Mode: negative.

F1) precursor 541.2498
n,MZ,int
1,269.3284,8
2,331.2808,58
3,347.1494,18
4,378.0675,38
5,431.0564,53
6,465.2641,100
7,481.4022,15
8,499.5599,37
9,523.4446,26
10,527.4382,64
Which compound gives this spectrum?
The ion is C23H41O14-. A better scan would help confirm this. Some main peaks are unassigned, so the spectrum may be mixed. Retention time: 53.9 min. CE 35.

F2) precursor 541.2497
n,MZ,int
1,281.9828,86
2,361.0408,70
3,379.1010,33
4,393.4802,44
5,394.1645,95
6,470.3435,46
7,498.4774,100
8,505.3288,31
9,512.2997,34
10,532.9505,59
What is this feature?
The ion is C23H41O14-. A better scan would help confirm this. Some main peaks are unassigned, so the spectrum may be mixed. Retention time: 54.0 min. CE 35.

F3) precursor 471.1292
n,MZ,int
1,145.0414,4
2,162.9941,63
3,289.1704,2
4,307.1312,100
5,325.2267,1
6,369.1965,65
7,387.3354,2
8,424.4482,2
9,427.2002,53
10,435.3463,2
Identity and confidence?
The ion is C24H23O10-. A better scan would help confirm this. Some main peaks are unassigned, so the spectrum may be mixed. Retention time: 54.2 min. CE 35.

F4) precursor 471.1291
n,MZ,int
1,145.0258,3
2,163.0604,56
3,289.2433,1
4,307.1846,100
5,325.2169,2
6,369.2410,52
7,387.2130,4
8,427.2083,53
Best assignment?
The ion is C24H23O10-. A better scan would help confirm this. Some main peaks are unassigned, so the spectrum may be mixed. Retention time: 54.2 min. CE 35.

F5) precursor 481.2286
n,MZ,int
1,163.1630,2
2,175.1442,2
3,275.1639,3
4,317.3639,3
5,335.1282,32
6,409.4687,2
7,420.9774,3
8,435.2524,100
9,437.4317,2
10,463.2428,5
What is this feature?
Ion formula probably C21H37O12-. A better scan would help confirm this. Some main peaks are unassigned, so the spectrum may be mixed. Retention time: 54.3 min. CE 35.

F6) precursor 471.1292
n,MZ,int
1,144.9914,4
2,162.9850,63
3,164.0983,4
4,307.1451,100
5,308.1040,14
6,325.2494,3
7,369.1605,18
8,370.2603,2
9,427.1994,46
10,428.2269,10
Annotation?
The ion is C24H23O10-. A better scan would help confirm this. Some main peaks are unassigned, so the spectrum may be mixed. Retention time: 54.3 min. CE 35.

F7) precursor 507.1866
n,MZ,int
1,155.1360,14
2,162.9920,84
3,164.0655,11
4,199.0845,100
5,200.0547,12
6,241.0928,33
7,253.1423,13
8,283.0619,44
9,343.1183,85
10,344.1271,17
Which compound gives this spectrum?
The ion is C25H31O11-. A better scan would help confirm this. Some main peaks are unassigned, so the spectrum may be mixed. Retention time: 54.3 min. CE 35.

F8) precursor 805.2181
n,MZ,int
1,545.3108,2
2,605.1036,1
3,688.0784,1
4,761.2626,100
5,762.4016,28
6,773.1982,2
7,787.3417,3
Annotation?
Ion formula probably C37H41O20-. A better scan would help confirm this. Some main peaks are unassigned, so the spectrum may be mixed. Retention time: 54.3 min. CE 35.

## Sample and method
Listed for the study as a whole: Petroselinum crispum, blank sample
Instrument: LTQ-FT (Thermo Fisher Scientific)
Sample metadata: tissue: shoot; cultivar: Paramount; organism: Petroselinum crispum
Study: LC-MS analysis of parsley
Accession: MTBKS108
